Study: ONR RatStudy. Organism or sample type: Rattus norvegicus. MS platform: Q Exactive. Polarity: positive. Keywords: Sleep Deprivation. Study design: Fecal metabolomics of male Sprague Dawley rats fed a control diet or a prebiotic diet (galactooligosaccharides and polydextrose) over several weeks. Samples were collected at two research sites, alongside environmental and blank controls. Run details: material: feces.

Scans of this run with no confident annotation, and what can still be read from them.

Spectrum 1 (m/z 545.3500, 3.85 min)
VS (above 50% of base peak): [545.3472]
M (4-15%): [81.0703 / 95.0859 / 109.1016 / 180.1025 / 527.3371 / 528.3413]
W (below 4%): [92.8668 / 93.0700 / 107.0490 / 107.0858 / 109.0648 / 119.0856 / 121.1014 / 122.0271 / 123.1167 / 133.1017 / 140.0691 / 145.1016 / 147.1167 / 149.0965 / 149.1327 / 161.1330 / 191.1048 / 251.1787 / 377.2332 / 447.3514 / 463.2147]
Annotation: Best ion formula, uncertain: C32H49O7+. A better scan would help confirm this. Confidence 0.61.
Peak assignments: 81.0703 C6H9+; 93.0700 C7H9+; 95.0859 C7H11+; 107.0490 C7H7O+; 107.0858 C8H11+; 109.0648 C7H9O+; 109.1016 C8H13+; 119.0856 C9H11+; 123.1167 C9H15+; 133.1017 C10H13+; 145.1016 C11H13+; 147.1167 C11H15+; 149.0965 C10H13O+; 149.1327 C11H17+; 161.1330 C12H17+; 251.1787 C19H23+; 377.2332 C22H33O5+; 527.3371 C32H47O6+; 528.3413 C32H48O6+•; 545.3472 precursor

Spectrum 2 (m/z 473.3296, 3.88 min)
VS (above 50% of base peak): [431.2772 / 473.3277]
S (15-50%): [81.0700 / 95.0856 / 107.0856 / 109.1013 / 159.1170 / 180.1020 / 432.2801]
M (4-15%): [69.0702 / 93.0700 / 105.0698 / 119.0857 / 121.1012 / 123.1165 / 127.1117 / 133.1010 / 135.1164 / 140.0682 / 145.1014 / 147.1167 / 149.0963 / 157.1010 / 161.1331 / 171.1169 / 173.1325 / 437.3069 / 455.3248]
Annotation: Best ion formula, uncertain: C29H45O5+. A better scan would help confirm this. Confidence 0.75.
Peak assignments: 69.0702 C5H9+; 81.0700 C6H9+; 93.0700 C7H9+; 95.0856 C7H11+; 105.0698 C8H9+; 107.0856 C8H11+; 109.1013 C8H13+; 119.0857 C9H11+; 123.1165 C9H15+; 127.1117 C8H15O+; 133.1010 C10H13+; 135.1164 C10H15+; 145.1014 C11H13+; 147.1167 C11H15+; 149.0963 C10H13O+; 157.1010 C12H13+; 159.1170 C12H15+; 161.1331 C12H17+; 171.1169 C13H15+; 173.1325 C13H17+; 431.2772 C26H39O5+; 437.3069 C29H41O3+; 473.3277 precursor

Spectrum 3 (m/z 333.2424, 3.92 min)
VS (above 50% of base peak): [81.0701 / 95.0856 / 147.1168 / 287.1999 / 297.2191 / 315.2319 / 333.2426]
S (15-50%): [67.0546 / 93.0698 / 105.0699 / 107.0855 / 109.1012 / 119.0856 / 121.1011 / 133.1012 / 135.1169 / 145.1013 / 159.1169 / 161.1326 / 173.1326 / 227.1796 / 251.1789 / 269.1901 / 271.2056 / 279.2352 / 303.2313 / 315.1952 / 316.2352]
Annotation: C21H33O3+; most likely C21H32O3 as [M+H]+. No structure assigned. Likely class: Steroids and steroid derivatives. Confidence 0.85.
Peak assignments: 67.0546 C5H7+; 81.0701 C6H9+; 93.0698 C7H9+; 95.0856 C7H11+; 105.0699 C8H9+; 107.0855 C8H11+; 109.1012 C8H13+; 119.0856 C9H11+; 133.1012 C10H13+; 135.1169 C10H15+; 145.1013 C11H13+; 147.1168 C11H15+; 159.1169 C12H15+; 161.1326 C12H17+; 173.1326 C13H17+; 227.1796 C17H23+; 251.1789 C19H23+; 269.1901 C19H25O+; 271.2056 C19H27O+; 287.1999 C19H27O2+; 303.2313 C20H31O2+; 315.2319 C21H31O2+; 333.2426 precursor
Structure candidates for C21H32O3 [M+H]+, most likely first: 0.30 Alfaxalone, CC(=O)C1CCC2C3CCC4CC(O)CCC4(C)C3C(=O)CC12C; 0.13 CC(=O)C1=CCC2C3CCC4CC(O)C(O)CC4(C)C3CCC12C; 0.12 21-Hydroxypregnenolone, CC12CCC(O)CC1=CCC1C2CCC2(C)C(C(=O)CO)CCC12; 0.08 CC(=O)C1CCC2C3CC(O)=C4CC(O)CCC4(C)C3CCC12C; 0.37 not listed

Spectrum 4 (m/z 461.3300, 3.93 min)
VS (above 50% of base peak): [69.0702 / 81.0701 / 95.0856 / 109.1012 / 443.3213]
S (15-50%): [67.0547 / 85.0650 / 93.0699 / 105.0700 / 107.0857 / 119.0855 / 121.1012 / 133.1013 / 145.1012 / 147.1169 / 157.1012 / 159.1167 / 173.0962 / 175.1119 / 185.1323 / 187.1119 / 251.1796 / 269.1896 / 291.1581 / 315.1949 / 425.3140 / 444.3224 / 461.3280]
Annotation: Best ion formula, uncertain: C28H45O5+. Confidence 0.83.
Peak assignments: 67.0547 C5H7+; 69.0702 C5H9+; 81.0701 C6H9+; 85.0650 C5H9O+; 93.0699 C7H9+; 95.0856 C7H11+; 105.0700 C8H9+; 107.0857 C8H11+; 109.1012 C8H13+; 119.0855 C9H11+; 133.1013 C10H13+; 145.1012 C11H13+; 147.1169 C11H15+; 157.1012 C12H13+; 159.1167 C12H15+; 173.0962 C12H13O+; 175.1119 C12H15O+; 185.1323 C14H17+; 187.1119 C13H15O+; 251.1796 C19H23+; 269.1896 C19H25O+; 291.1581 C17H23O4+; 315.1949 C20H27O3+; 461.3280 precursor

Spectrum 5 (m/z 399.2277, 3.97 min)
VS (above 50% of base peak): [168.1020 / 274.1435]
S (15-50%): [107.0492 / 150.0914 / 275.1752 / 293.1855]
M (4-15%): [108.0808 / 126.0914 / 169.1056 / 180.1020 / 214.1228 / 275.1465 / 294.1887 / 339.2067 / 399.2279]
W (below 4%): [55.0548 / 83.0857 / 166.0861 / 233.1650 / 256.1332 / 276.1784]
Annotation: C23H31N2O4+; most likely C23H30N2O4 as [M+H]+. No structure assigned. Confidence 0.84.
Peak assignments: 107.0492 C7H7O+; 108.0808 C7H10N+; 126.0914 C7H12NO+; 150.0914 C9H12NO+; 168.1020 C9H14NO2+; 180.1020 C10H14NO2+; 214.1228 C14H16NO+; 274.1435 C16H20NO3+; 275.1752 C16H23N2O2+; 293.1855 C16H25N2O3+; 339.2067 C21H27N2O2+; 399.2279 precursor

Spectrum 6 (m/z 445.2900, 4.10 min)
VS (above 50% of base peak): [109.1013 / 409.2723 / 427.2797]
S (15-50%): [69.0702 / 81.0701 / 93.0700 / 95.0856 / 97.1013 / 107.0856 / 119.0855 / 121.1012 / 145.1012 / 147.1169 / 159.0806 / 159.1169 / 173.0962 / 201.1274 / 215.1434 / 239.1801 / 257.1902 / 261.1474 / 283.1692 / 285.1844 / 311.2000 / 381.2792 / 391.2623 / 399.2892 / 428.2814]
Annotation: Candidate ion formulas, none certain: C22H41N2O7+, score 0.74; C25H42NaO5+, score 0.15. If right, neutral C22H40N2O7, [M+H]+. Assuming C22H41N2O7+: peaks explained: 427.2797 C22H39N2O6+, 409.2723 C22H37N2O5+, 391.2623 C22H35N2O4+, 311.2000 C21H27O2+, 285.1844 C19H25O2+, 283.1692 C19H23O2+, 239.1801 C18H23+, 215.1434 C15H19O+, 201.1274 C14H17O+, 173.0962 C12H13O+, 159.1169 C12H15+, 159.0806 C11H11O+, 147.1169 C11H15+, 145.1012 C11H13+, 119.0855 C9H11+, 109.1013 C8H13+, 107.0856 C8H11+, 97.1013 C7H13+, 95.0856 C7H11+, 93.0700 C7H9+, 81.0701 C6H9+, 69.0702 C5H9+. Neutral losses: H2O to 427.2797.

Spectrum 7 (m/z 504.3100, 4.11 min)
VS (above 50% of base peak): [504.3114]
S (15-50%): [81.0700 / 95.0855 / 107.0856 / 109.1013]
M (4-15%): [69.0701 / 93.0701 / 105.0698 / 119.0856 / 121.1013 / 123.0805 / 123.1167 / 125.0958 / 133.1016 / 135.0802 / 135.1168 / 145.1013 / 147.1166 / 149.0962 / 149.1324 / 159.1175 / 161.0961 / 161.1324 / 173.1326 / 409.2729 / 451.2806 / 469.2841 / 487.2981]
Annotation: Candidate ion formulas, none certain: C25H47NO7P+, score 0.30. Small ions: 173.1326 C13H17+, 161.1324 C12H17+, 159.1175 C12H15+, 149.1324 C11H17+, 147.1166 C11H15+, 145.1013 C11H13+, 135.1168 C10H15+, 133.1016 C10H13+, 123.1167 C9H15+, 119.0856 C9H11+, 109.1013 C8H13+, 107.0856 C8H11+, 105.0698 C8H9+, 95.0855 C7H11+, 93.0701 C7H9+, 81.0700 C6H9+, 69.0701 C5H9+.

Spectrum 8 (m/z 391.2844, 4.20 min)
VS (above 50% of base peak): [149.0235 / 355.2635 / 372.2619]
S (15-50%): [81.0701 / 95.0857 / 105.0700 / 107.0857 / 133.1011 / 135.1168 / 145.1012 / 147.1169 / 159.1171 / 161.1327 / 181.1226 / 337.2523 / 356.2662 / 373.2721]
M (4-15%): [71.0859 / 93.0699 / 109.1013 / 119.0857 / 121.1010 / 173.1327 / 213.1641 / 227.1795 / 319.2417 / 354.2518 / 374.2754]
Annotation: C24H39O4+; most likely C24H38O4 as [M+H]+. No structure assigned. A better scan would help confirm this. Confidence 0.77.
Peak assignments: 71.0859 C5H11+; 81.0701 C6H9+; 93.0699 C7H9+; 95.0857 C7H11+; 105.0700 C8H9+; 107.0857 C8H11+; 109.1013 C8H13+; 119.0857 C9H11+; 133.1011 C10H13+; 135.1168 C10H15+; 145.1012 C11H13+; 147.1169 C11H15+; 149.0235 C8H5O3+; 159.1171 C12H15+; 161.1327 C12H17+; 173.1327 C13H17+; 181.1226 C11H17O2+; 213.1641 C16H21+; 227.1795 C17H23+; 319.2417 C24H31+; 337.2523 C24H33O+; 355.2635 C24H35O2+; 373.2721 C24H37O3+

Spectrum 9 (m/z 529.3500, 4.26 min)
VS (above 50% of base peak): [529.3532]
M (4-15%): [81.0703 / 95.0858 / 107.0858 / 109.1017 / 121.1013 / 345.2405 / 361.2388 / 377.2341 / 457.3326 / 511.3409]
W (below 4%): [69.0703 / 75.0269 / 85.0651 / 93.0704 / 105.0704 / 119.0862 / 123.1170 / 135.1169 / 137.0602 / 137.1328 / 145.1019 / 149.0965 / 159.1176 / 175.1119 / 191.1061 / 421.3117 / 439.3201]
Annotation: C30H50NaO6+; most likely C30H50O6 as [M+Na]+. No structure assigned. A better scan would help confirm this. Confidence 0.85.
Peak assignments: 69.0703 C5H9+; 81.0703 C6H9+; 85.0651 C5H9O+; 93.0704 C7H9+; 95.0858 C7H11+; 105.0704 C8H9+; 107.0858 C8H11+; 109.1017 C8H13+; 119.0862 C9H11+; 123.1170 C9H15+; 135.1169 C10H15+; 137.0602 C8H9O2+; 137.1328 C10H17+; 145.1019 C11H13+; 149.0965 C10H13O+; 159.1176 C12H15+; 175.1119 C12H15O+; 191.1061 C12H15O2+; 361.2388 C22H33O4+; 377.2341 C22H33O5+; 421.3117 C29H41O2+; 511.3409 C30H48NaO5+; 529.3532 precursor

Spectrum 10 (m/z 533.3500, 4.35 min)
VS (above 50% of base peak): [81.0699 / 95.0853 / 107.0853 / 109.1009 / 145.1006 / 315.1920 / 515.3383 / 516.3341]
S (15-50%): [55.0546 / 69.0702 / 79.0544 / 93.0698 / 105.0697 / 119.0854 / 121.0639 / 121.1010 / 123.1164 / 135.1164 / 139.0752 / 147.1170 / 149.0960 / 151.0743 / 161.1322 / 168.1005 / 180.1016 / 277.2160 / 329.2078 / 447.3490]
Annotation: Neutral losses: H2O to 515.3383, C3H2O3 to 447.3490. Small ions: 161.1322 C12H17+, 147.1170 C11H15+, 135.1164 C10H15+, 123.1164 C9H15+, 119.0854 C9H11+, 109.1009 C8H13+, 107.0853 C8H11+, 105.0697 C8H9+, 95.0853 C7H11+, 93.0698 C7H9+, 81.0699 C6H9+, 79.0544 C6H7+, 69.0702 C5H9+, 55.0546 C4H7+.

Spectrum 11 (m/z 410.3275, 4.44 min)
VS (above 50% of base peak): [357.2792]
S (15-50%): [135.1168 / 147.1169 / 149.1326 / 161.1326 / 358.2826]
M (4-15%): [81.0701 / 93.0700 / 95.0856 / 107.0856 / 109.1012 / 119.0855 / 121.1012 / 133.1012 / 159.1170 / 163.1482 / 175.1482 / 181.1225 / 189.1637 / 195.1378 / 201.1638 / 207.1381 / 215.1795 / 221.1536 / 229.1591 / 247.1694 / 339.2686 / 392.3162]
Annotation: [M+NH4]+ of C24H40O4; probably Deoxycholic acid, CC(CCC(=O)O)C1CCC2C3CCC4CC(O)CCC4(C)C3CC(O)C12C or a near isomer. Likely class: Steroids and steroid derivatives. Confidence 0.84.
Peak assignments: 81.0701 C6H9+; 93.0700 C7H9+; 95.0856 C7H11+; 107.0856 C8H11+; 109.1012 C8H13+; 119.0855 C9H11+; 133.1012 C10H13+; 135.1168 C10H15+; 147.1169 C11H15+; 149.1326 C11H17+; 159.1170 C12H15+; 161.1326 C12H17+; 163.1482 C12H19+; 175.1482 C13H19+; 181.1225 C11H17O2+; 189.1637 C14H21+; 195.1378 C12H19O2+; 201.1638 C15H21+; 207.1381 C13H19O2+; 215.1795 C16H23+; 221.1536 C14H21O2+; 339.2686 C24H35O+; 357.2792 C24H37O2+; 392.3162 C24H42NO3+
Structure candidates for C24H40O4 [M+NH4]+, most likely first: 0.41 Deoxycholic acid, CC(CCC(=O)O)C1CCC2C3CCC4CC(O)CCC4(C)C3CC(O)C12C; 0.08 Hyodeoxycholic acid, CC(CCC(=O)O)C1CCC2C3CC(O)C4CC(O)CCC4(C)C3CCC12C; 0.08 ChenoDeoxyCholic acid, CC(CCC(=O)O)C1CCC2C3C(O)CC4CC(O)CCC4(C)C3CCC12C; 0.04 CC(CCC(=O)O)C1CCC2C3CCC4CC(O)CCC4(C)C3C(O)CC12C; 0.04 11beta,12beta-Dihydroxy-5beta-cholan-24-oic Acid, CC(CCC(=O)O)C1CCC2C3CCC4CCCCC4(C)C3C(O)C(O)C12C; 0.35 not listed

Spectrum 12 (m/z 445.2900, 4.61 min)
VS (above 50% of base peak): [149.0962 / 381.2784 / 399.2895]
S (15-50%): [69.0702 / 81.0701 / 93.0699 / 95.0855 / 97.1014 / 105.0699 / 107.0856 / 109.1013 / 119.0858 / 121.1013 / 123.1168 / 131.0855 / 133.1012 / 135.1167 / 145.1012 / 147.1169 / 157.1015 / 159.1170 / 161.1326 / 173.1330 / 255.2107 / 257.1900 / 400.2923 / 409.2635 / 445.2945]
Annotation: Candidate ion formulas, none certain: C25H42NaO5+, score 0.10. Small ions: 173.1330 C13H17+, 161.1326 C12H17+, 159.1170 C12H15+, 157.1015 C12H13+, 147.1169 C11H15+, 145.1012 C11H13+, 135.1167 C10H15+, 133.1012 C10H13+, 131.0855 C10H11+, 123.1168 C9H15+, 119.0858 C9H11+, 109.1013 C8H13+, 107.0856 C8H11+, 105.0699 C8H9+, 97.1014 C7H13+, 95.0855 C7H11+, 93.0699 C7H9+, 81.0701 C6H9+, 69.0702 C5H9+.

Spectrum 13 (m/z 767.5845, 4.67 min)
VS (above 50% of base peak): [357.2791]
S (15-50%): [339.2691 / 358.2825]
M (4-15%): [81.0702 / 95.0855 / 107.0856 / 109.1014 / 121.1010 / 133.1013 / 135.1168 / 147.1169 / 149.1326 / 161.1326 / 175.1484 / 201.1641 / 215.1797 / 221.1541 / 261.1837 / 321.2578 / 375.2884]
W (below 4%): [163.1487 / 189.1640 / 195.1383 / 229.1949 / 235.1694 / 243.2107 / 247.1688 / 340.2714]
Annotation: [M+H]+ of C48H78O7; a weak lead is CC(CCC(=O)OC1CCC2(C)C(CCC3C2CC(O)C2(C)C(C(C)CCC(=O)O)CCC32)C1)C1CCC2C3CCC4CC(O)CCC4(C)C3CC(O)C12C or something close to it. Likely class: Steroids and steroid derivatives. Confidence 0.51.
Peak assignments: 81.0702 C6H9+; 95.0855 C7H11+; 107.0856 C8H11+; 109.1014 C8H13+; 133.1013 C10H13+; 135.1168 C10H15+; 147.1169 C11H15+; 149.1326 C11H17+; 161.1326 C12H17+; 175.1484 C13H19+; 201.1641 C15H21+; 215.1797 C16H23+; 221.1541 C14H21O2+; 261.1837 C17H25O2+; 321.2578 C24H33+; 339.2691 C24H35O+; 357.2791 C24H37O2+; 375.2884 C24H39O3+

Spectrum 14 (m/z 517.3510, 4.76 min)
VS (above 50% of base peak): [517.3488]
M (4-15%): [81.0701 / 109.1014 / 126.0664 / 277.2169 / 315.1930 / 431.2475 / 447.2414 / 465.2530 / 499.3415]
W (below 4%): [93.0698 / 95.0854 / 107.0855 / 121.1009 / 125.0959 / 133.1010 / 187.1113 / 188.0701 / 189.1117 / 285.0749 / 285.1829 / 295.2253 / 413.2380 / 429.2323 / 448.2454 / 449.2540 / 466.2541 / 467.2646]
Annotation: C29H50NaO6+; most likely C29H50O6 as [M+Na]+. No structure assigned. A better scan would help confirm this. Confidence 0.77.
Peak assignments: 81.0701 C6H9+; 93.0698 C7H9+; 95.0854 C7H11+; 107.0855 C8H11+; 109.1014 C8H13+; 125.0959 C8H13O+; 133.1010 C10H13+; 187.1113 C13H15O+; 189.1117 C9H17O4+; 277.2169 C18H29O2+; 285.1829 C17H26NaO2+; 315.1930 C18H28NaO3+; 499.3415 C29H48NaO5+; 517.3488 precursor
Structure candidates for C29H50O6 [M+Na]+, most likely first: 0.08 28-homobrassinolide, CCC(C(C)C)C(O)C(O)C(C)C1CCC2C3COC(=O)C4CC(O)C(O)CC4(C)C3CCC12C; 0.03 CC(C(O)C(O)C(C)C(C)(C)C)C1CCC2C3COC(=O)C4CC(O)C(O)CC4(C)C3CCC12C; 0.89 not listed

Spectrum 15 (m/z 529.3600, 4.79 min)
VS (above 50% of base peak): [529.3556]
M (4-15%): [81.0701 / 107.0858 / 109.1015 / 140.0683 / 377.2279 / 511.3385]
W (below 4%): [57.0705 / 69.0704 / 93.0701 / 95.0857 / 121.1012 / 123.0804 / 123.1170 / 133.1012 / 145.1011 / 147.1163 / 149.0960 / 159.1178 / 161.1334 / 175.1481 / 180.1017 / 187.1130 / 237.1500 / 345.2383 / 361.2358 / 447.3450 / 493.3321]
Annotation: Small ions: 161.1334 C12H17+, 159.1178 C12H15+, 145.1011 C11H13+, 133.1012 C10H13+, 123.1170 C9H15+, 109.1015 C8H13+, 107.0858 C8H11+, 95.0857 C7H11+, 93.0701 C7H9+, 81.0701 C6H9+, 69.0704 C5H9+, 57.0705 C4H9+.

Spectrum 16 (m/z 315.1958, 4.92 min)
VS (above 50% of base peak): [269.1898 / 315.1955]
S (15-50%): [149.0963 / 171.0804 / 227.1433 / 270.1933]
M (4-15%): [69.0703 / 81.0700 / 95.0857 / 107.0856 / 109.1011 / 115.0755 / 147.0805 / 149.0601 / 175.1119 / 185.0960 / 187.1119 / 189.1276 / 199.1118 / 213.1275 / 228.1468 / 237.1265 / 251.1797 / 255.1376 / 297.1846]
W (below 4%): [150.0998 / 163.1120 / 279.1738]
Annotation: [M+H]+ of C20H26O3; a weak lead is CC(C)c1ccc2c(c1)C(=O)CC1C(C)(C(=O)O)CCCC21C or something close to it. Confidence 0.67.
Peak assignments: 69.0703 C5H9+; 81.0700 C6H9+; 95.0857 C7H11+; 107.0856 C8H11+; 109.1011 C8H13+; 115.0755 C6H11O2+; 147.0805 C10H11O+; 149.0601 C9H9O2+; 149.0963 C10H13O+; 171.0804 C12H11O+; 175.1119 C12H15O+; 185.0960 C13H13O+; 187.1119 C13H15O+; 189.1276 C13H17O+; 199.1118 C14H15O+; 213.1275 C15H17O+; 227.1433 C16H19O+; 237.1265 C17H17O+; 251.1797 C19H23+; 255.1376 C17H19O2+; 269.1898 C19H25O+; 297.1846 C20H25O2+; 315.1955 precursor
Structure candidates for C20H26O3 [M+H]+, most likely first: 0.49 CC(C)c1ccc2c(c1)C(=O)CC1C(C)(C(=O)O)CCCC21C; 0.06 CC(C)c1cc2c(cc1O)C1(C)CCCC3(C)C(=O)OC(C2)C31; 0.04 CC(C)c1cc2c(cc1O)C13CCCC(C)(COC1=O)C3CC2; 0.41 not listed

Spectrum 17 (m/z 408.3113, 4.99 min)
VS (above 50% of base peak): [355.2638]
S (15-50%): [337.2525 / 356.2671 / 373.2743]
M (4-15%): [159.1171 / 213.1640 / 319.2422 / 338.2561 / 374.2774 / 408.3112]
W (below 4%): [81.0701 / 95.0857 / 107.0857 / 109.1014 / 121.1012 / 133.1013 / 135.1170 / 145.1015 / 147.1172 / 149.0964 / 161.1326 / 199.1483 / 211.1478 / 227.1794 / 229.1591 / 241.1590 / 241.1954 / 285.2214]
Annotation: [M+NH4]+ of C24H38O4; a weak lead is 7alpha-hydroxy-3-oxo-5beta-cholan-24-oate, CC(CCC(=O)O)C1CCC2C3C(O)CC4CC(=O)CCC4(C)C3CCC12C or something close to it. Likely class: Steroids and steroid derivatives. Confidence 0.68.
Peak assignments: 159.1171 C12H15+; 213.1640 C16H21+; 319.2422 C24H31+; 337.2525 C24H33O+; 355.2638 C24H35O2+; 373.2743 C24H37O3+; 408.3112 precursor
Structure candidates for C24H38O4 [M+NH4]+, most likely first: 0.41 7alpha-hydroxy-3-oxo-5beta-cholan-24-oate, CC(CCC(=O)O)C1CCC2C3C(O)CC4CC(=O)CCC4(C)C3CCC12C; 0.24 12alpha-hydroxy-3-oxo-5beta-cholan-24-oate, CC(CCC(=O)O)C1CCC2C3CCC4CC(=O)CCC4(C)C3CC(O)C12C; 0.06 3beta-Hydroxy-11-oxo-5beta-cholan-24-oic Acid, CC(CCC(=O)O)C1CCC2C3CCC4CC(O)CCC4(C)C3C(=O)CC12C; 0.05 CC(CCC(=O)O)C1CCC2C3CC(=O)C4CC(O)CCC4(C)C3CCC12C; 0.24 not listed

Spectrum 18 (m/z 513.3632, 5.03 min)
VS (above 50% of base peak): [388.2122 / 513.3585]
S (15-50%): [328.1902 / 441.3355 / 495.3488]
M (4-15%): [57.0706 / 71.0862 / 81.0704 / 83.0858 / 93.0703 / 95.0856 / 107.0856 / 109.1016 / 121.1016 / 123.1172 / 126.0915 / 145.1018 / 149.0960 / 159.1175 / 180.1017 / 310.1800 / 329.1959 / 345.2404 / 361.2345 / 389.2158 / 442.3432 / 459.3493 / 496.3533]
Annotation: Small ions: 159.1175 C12H15+, 145.1018 C11H13+, 123.1172 C9H15+, 109.1016 C8H13+, 107.0856 C8H11+, 95.0856 C7H11+, 93.0703 C7H9+, 83.0858 C6H11+, 81.0704 C6H9+, 71.0862 C5H11+, 57.0706 C4H9+.

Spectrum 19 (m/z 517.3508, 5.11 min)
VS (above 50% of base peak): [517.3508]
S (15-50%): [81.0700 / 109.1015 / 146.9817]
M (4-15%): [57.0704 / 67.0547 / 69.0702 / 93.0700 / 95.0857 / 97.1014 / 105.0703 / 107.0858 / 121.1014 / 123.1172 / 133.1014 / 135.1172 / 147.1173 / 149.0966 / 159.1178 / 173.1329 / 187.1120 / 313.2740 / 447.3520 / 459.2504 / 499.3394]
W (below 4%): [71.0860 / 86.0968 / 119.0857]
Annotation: Neutral losses: H2O to 499.3394. Small ions: 173.1329 C13H17+, 159.1178 C12H15+, 147.1173 C11H15+, 135.1172 C10H15+, 133.1014 C10H13+, 123.1172 C9H15+, 119.0857 C9H11+, 109.1015 C8H13+, 107.0858 C8H11+, 105.0703 C8H9+, 97.1014 C7H13+, 95.0857 C7H11+, 93.0700 C7H9+, 86.0968 C5H12N+, 81.0700 C6H9+, 71.0860 C5H11+, 69.0702 C5H9+, 67.0547 C5H7+, 57.0704 C4H9+.
